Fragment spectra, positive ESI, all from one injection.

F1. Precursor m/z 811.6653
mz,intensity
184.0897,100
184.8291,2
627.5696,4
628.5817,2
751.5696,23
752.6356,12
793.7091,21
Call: Ion formula probably C47H92N2O6P+. This scan alone may not settle the call. Observed at 22.2 min.

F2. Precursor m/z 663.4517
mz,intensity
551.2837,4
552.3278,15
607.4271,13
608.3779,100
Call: Ion formula C42H64O4P+; adduct and structure open. This scan alone may not settle the call. Much of the strong signal is not assigned to this ion. Observed at 21.4 min.

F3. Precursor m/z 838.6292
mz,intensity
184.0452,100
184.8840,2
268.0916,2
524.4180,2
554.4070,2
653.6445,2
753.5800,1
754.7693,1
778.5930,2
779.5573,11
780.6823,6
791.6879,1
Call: Ion formula probably C48H89NO8P+. Observed at 21.7 min.

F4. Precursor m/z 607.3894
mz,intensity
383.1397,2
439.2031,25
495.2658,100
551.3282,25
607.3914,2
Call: C38H56O4P+; most likely C38H55O4P as [M+H]+. No structure assigned. Class: Organic phosphoric acids and derivatives. Observed at 21.2 min.
Candidates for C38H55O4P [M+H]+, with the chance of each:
CC(C)(C)c1ccc(OP(=O)(Oc2ccc(C(C)(C)C)cc2C(C)(C)C)Oc2ccc(C(C)(C)C)cc2C(C)(C)C)cc1 (in silico) (16%)
(2-tert-butylphenyl) bis(2,4-ditert-butylphenyl) phosphate, CC(C)(C)c1ccc(OP(=O)(Oc2ccccc2C(C)(C)C)Oc2ccc(C(C)(C)C)cc2C(C)(C)C)c(C(C)(C)C)c1 (4%)
none of these (80%)
Fragment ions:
m/z 439.2031 C26H32O4P+
m/z 495.2658 C30H40O4P+
m/z 551.3282 C34H48O4P+
m/z 607.3914 C38H56O4P+ (precursor)

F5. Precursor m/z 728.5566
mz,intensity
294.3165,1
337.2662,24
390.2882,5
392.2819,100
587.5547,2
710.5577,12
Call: Ion formula probably C41H79NO7P+. Class: Glycerophospholipids. Observed at 22.1 min.

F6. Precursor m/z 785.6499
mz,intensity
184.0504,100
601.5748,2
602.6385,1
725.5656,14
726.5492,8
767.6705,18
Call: Ion formula C45H90N2O6P+; adduct and structure open. This scan alone may not settle the call. Observed at 22.0 min.

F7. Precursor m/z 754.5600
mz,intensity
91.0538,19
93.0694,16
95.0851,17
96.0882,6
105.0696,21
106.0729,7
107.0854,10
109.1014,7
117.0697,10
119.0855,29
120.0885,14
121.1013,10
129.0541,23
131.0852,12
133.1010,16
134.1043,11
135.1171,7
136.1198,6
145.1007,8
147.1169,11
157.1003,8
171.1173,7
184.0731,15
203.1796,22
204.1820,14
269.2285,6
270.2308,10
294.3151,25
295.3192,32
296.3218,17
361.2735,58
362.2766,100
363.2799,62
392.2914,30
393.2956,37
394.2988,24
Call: Low-mass fragments fit 171.1173 C13H15+, 157.1003 C12H13+, 147.1169 C11H15+, 145.1007 C11H13+, 135.1171 C10H15+, 133.1010 C10H13+, 131.0852 C10H11+, 121.1013 C9H13+, 119.0855 C9H11+, 117.0697 C9H9+, 109.1014 C8H13+, 107.0854 C8H11+, 105.0696 C8H9+, 95.0851 C7H11+, 93.0694 C7H9+, 91.0538 C7H7+. Often a marker: 91.0538 (benzyl or tropylium); isomers are possible. Observed at 21.9 min.

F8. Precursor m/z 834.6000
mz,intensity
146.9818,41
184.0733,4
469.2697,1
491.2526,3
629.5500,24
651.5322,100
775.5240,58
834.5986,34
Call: Ion formula probably C46H86NNaO8P+. Class: Glycerophospholipids. Observed at 21.4 min.
Fragment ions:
m/z 146.9818 C2H5NaO4P+
m/z 775.5240 C43H77NaO8P+
m/z 834.5986 C46H86NNaO8P+ (precursor)

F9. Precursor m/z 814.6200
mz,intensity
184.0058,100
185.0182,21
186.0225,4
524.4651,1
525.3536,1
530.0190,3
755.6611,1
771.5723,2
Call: Ion formula probably C46H87NO8P+. What was isolated is the M+2 isotope of that ion. Observed at 21.7 min.

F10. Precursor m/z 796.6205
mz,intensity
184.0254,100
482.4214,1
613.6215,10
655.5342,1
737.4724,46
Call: Ion formula probably C46H87NO7P+. Observed at 21.5 min.

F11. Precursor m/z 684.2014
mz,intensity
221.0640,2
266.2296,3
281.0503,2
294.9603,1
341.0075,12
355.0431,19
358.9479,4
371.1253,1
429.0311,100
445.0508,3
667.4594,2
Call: Likely siloxane background ion. This scan alone may not settle the call. Observed at 21.8 min.

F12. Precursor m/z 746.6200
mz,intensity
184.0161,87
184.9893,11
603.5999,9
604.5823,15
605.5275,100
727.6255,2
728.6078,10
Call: Candidate ion formulas, none certain: C46H85NO4P+ 0.18. Observed at 21.3 min.

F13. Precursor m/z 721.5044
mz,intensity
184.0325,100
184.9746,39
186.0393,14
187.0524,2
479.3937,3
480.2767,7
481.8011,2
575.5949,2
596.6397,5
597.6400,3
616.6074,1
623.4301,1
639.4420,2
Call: Ion formula probably C38H73O12+. This scan alone may not settle the call. Observed at 21.4 min.

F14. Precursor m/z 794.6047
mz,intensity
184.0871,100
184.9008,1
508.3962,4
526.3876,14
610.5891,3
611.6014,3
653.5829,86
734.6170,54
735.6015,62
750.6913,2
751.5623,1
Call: Ion formula probably C46H85NO7P+. Observed at 21.7 min.
Fragment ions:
m/z 184.0871 C13H12O+•
m/z 526.3876 C26H57NO7P+
m/z 653.5829 C44H77O3+
m/z 735.6015 C45H84O5P+

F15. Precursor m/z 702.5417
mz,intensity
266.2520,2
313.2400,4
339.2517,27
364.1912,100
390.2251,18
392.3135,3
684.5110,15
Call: Ion formula probably C39H77NO7P+. This scan alone may not settle the call. Observed at 21.8 min.

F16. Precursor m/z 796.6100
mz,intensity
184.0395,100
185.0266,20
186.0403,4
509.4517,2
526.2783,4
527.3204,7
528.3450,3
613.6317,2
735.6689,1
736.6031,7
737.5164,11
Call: A weak lead: PC O-38:5, C46H84NO7P, [M+H]+. What was isolated is the M+2 isotope of that ion. Observed at 21.6 min.

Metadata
Species: Homo sapiens
Mass spectrometer: LTQ Velos ETD
Preparation in this study: Plasma extracted with MPLEx (chloroform/methanol 2:1); lipids analysed by UPLC CSH column, ESI positive mode, Velos-ETD Orbitrap with HCD/CID fragmentation.
Run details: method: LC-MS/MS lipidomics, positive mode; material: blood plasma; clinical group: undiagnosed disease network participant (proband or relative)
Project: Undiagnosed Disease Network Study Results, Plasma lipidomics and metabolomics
